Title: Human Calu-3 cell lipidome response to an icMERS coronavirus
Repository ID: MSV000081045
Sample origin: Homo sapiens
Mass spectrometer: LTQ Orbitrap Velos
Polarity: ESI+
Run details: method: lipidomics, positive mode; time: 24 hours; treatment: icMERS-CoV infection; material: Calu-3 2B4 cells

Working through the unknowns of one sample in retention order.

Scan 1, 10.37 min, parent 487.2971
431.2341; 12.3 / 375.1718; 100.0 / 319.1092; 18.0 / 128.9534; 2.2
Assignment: [M+H]+ of C29H43O4P; best candidate, uncertain: CC(C)(C)c1cc2c(c(C(C)(C)C)c1)OP(=O)(O)Oc1c(cc(C(C)(C)C)cc1C(C)(C)C)C2.
Candidates for C29H43O4P [M+H]+, with the chance of each: 52% CC(C)(C)c1cc2c(c(C(C)(C)C)c1)OP(=O)(O)Oc1c(cc(C(C)(C)C)cc1C(C)(C)C)C2; 4% CC(C)(C)c1ccc2c(C(C)(C)C)c1Cc1c(C(C)(C)C)ccc(c1C(C)(C)C)OP(=O)(O)O2; 4% COP1(=O)Oc2c(cc(C(C)(C)C)cc2C(C)(C)C)-c2cc(C(C)(C)C)cc(C(C)(C)C)c2O1; 4% CC(C)(C)c1cc2c(c(C(C)(C)C)c1)Cc1c(cc(C(C)(C)C)cc1C(C)(C)C)OP(=O)(O)O2; 36% other
Assigned peaks: 319.1092: C17H20O4P+; 375.1718: C21H28O4P+; 431.2341: C25H36O4P+ loss of C4H8

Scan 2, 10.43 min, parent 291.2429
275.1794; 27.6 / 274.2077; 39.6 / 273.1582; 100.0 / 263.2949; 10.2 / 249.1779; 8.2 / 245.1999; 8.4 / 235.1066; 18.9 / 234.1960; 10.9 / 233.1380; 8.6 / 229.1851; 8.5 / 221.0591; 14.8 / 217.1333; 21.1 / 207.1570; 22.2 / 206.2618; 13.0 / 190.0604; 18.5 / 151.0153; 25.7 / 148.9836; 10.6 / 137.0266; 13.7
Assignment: Ion formula probably C18H31N2O+. A better scan would help confirm this.

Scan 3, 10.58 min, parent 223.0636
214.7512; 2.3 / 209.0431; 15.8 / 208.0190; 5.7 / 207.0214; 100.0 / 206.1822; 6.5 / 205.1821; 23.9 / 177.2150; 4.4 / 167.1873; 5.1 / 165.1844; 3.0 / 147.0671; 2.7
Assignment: Reads as siloxane background ion. A better scan would help confirm this.

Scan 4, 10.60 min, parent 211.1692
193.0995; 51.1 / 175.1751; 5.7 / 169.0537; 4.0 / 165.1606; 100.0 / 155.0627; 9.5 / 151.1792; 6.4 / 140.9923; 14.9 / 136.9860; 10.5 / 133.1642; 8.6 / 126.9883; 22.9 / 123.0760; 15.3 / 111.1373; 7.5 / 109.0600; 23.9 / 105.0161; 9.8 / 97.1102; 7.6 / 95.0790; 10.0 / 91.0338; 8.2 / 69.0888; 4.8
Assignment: Composition C13H23O2+; not identified further. A better scan would help confirm this. Much of the strong signal is not assigned to this ion.

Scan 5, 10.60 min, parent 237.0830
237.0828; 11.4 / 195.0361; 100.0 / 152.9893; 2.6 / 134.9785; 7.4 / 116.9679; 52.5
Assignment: Likely calcium adduct ion: CaC8H21O3S+.

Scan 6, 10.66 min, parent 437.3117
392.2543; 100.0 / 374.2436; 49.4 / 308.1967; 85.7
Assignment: Ion formula probably C23H41N4O4+.
Assigned peaks: 308.1967: C16H26N3O3+; 374.2436: C21H32N3O3+ loss of C2H9NO; 392.2543: C21H34N3O4+ loss of C2H7N

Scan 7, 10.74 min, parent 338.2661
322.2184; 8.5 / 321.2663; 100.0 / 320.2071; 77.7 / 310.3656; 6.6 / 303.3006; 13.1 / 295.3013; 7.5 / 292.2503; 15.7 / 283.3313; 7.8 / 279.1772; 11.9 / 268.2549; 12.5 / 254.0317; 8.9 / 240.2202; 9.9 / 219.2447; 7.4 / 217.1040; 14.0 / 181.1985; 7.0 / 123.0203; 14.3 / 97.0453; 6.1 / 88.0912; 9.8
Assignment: Ion formula probably C18H37NNaO3+. Another ion of the same compound would help confirm this.

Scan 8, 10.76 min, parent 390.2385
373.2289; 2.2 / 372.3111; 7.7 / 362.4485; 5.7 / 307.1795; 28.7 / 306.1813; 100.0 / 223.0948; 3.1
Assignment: Ion C21H32N3O4+, likely [M+H]+ of C21H31N3O4; structure open.
Assigned peaks: 306.1813: C16H24N3O3+ loss of C5H8O; 307.1795: C20H23N2O+ loss of CH9NO3

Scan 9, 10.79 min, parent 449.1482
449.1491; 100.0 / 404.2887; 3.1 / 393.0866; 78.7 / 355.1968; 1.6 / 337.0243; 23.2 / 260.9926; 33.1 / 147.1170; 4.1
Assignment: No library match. Tentative formulas, best first: C20H25N4O6S+ 0.28. Precursor loses C4H8 to 393.0866. By mass alone: 147.1170 C11H15+.

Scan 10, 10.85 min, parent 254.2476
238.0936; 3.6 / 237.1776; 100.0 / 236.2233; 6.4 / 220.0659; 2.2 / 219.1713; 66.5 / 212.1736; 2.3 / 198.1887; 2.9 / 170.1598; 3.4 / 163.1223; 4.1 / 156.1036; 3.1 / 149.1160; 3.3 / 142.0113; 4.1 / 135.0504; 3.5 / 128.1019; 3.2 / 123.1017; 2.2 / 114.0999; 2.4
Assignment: Composition C16H32NO+; not identified further. A better scan would help confirm this. Much of the strong signal is not assigned to this ion.

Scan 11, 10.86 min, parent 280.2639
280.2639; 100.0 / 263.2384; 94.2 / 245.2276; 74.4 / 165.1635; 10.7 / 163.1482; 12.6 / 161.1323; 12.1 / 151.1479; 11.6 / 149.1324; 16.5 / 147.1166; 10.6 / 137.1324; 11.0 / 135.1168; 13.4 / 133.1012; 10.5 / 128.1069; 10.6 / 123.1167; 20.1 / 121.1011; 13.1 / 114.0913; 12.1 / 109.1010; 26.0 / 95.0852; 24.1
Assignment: Ion formula probably C18H34NO+.
Assigned peaks: 95.0852: C7H11+; 109.1010: C8H13+; 114.0913: C6H12NO+; 121.1011: C9H13+; 123.1167: C9H15+; 128.1069: C7H14NO+; 133.1012: C10H13+; 135.1168: C10H15+; 137.1324: C10H17+; 147.1166: C11H15+; 149.1324: C11H17+; 151.1479: C11H19+; 163.1482: C12H19+; 165.1635: C12H21+; 280.2639: C18H34NO+ precursor

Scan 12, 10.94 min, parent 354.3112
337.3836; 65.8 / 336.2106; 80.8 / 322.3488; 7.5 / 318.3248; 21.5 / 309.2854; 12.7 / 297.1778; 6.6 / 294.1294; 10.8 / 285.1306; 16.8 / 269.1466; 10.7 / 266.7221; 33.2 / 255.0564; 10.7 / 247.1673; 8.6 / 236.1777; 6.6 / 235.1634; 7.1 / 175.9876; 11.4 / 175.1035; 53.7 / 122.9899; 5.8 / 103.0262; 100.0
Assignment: Reads as siloxane background ion. A better scan would help confirm this.

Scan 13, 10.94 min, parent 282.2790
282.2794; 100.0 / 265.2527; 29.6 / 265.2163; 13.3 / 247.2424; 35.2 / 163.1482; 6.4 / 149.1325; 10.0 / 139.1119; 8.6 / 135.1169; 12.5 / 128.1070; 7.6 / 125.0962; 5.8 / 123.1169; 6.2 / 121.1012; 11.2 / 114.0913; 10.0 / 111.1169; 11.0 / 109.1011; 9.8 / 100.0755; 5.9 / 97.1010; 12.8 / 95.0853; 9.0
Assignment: Tentatively the lipid FA 18:1 amide (C18H35NO, [M+H]+).
Assigned peaks: 95.0853: C7H11+; 97.1010: C7H13+; 100.0755: C5H10NO+; 109.1011: C8H13+; 111.1169: C8H15+; 114.0913: C6H12NO+; 121.1012: C9H13+; 123.1169: C9H15+; 125.0962: C8H13O+; 128.1070: C7H14NO+; 135.1169: C10H15+; 139.1119: C9H15O+; 149.1325: C11H17+; 247.2424: C18H31+ loss of H2O + NH3; 265.2527: C18H33O+ loss of NH3; 282.2794: C18H36NO+ precursor

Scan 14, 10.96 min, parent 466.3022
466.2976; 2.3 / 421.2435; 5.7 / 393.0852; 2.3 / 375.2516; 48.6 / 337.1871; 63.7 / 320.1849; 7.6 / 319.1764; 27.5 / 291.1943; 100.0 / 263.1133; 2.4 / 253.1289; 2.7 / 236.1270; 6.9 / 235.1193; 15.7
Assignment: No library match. No formula scored well.

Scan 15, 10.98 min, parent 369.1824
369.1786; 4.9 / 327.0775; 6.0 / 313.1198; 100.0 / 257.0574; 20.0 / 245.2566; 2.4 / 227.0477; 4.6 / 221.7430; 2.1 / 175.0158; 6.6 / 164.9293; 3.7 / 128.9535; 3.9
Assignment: Ion formula probably C21H25N2O4+. A better scan would help confirm this.

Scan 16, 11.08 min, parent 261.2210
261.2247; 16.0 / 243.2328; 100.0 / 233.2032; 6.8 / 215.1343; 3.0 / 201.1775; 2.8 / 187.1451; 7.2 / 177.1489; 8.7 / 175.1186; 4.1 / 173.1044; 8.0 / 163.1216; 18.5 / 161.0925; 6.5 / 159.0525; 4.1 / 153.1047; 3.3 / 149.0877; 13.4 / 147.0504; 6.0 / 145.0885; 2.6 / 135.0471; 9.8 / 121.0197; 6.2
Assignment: Ion formula probably C18H29O+. A better scan would help confirm this. Much of the strong signal is not assigned to this ion.

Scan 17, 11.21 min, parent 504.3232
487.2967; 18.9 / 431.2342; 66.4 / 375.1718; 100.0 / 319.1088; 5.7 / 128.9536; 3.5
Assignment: Ion formula probably C29H47NO4P+.
Candidates for C29H43O4P [M+NH4]+, with the chance of each: 47% CC(C)(C)c1cc2c(c(C(C)(C)C)c1)OP(=O)(O)Oc1c(cc(C(C)(C)C)cc1C(C)(C)C)C2; 53% other
Assigned peaks: 319.1088: C17H20O4P+; 375.1718: C21H28O4P+; 431.2342: C25H36O4P+ loss of C4H11N; 487.2967: C29H44O4P+ loss of NH3

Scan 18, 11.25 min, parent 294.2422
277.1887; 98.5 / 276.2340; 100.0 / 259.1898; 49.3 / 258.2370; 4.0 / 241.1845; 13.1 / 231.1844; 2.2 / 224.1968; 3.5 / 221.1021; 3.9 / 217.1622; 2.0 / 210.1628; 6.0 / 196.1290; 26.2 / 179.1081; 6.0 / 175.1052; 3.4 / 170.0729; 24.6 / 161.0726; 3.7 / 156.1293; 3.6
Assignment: Composition C18H32NO2+; not identified further. A better scan would help confirm this. Much of the strong signal is not assigned to this ion.

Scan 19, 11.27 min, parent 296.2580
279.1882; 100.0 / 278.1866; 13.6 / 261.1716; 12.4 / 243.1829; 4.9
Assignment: Composition C18H34NO2+; not identified further. Another ion of the same compound would help confirm this. Much of the strong signal is not assigned to this ion.

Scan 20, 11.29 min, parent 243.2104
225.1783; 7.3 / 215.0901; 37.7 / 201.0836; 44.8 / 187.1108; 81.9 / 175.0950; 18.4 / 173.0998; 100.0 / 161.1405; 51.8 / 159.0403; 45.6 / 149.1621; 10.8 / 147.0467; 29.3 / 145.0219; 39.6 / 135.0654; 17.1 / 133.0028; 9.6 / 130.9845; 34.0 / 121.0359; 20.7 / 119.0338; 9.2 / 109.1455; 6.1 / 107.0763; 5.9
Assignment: Ion formula probably C18H27+. Possibly formed in the source. Much of the strong signal is not assigned to this ion.

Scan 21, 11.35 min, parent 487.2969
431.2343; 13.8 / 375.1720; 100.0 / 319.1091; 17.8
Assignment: [M+H]+ of C29H43O4P; best candidate, uncertain: CC(C)(C)c1cc2c(c(C(C)(C)C)c1)OP(=O)(O)Oc1c(cc(C(C)(C)C)cc1C(C)(C)C)C2. Likely class: Organic phosphoric acids and derivatives.
Candidates for C29H43O4P [M+H]+, with the chance of each: 53% CC(C)(C)c1cc2c(c(C(C)(C)C)c1)OP(=O)(O)Oc1c(cc(C(C)(C)C)cc1C(C)(C)C)C2; 4% CC(C)(C)c1ccc2c(C(C)(C)C)c1Cc1c(C(C)(C)C)ccc(c1C(C)(C)C)OP(=O)(O)O2; 4% COP1(=O)Oc2c(cc(C(C)(C)C)cc2C(C)(C)C)-c2cc(C(C)(C)C)cc(C(C)(C)C)c2O1; 4% CC(C)(C)c1cc2c(c(C(C)(C)C)c1)Cc1c(cc(C(C)(C)C)cc1C(C)(C)C)OP(=O)(O)O2; 35% other
Assigned peaks: 319.1091: C17H20O4P+; 375.1720: C21H28O4P+; 431.2343: C25H36O4P+ loss of C4H8

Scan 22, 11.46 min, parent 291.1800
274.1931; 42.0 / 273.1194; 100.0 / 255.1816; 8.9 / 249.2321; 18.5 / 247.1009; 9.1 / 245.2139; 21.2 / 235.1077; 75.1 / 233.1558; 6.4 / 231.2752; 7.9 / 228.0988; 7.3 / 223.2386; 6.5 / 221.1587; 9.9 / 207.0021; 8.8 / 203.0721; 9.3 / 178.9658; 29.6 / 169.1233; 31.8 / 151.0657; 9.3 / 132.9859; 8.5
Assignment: Ion formula probably C14H27O6+. Another ion of the same compound would help confirm this. Much of the strong signal is not assigned to this ion.

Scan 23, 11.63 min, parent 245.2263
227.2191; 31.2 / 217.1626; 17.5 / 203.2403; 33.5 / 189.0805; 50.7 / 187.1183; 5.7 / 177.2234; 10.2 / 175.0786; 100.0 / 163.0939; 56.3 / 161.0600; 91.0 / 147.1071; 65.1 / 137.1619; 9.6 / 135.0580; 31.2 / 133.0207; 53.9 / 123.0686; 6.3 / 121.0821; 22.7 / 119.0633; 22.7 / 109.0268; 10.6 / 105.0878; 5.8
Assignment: Composition C18H29+; not identified further. A better scan would help confirm this. Much of the strong signal is not assigned to this ion.

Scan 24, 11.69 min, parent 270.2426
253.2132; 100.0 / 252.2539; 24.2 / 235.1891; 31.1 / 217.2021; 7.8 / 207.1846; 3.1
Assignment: Ion formula probably C16H32NO2+. A better scan would help confirm this.

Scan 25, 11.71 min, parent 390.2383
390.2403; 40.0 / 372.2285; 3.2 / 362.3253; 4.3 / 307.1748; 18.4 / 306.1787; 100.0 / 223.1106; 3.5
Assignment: Composition C21H32N3O4+; not identified further. A better scan would help confirm this.
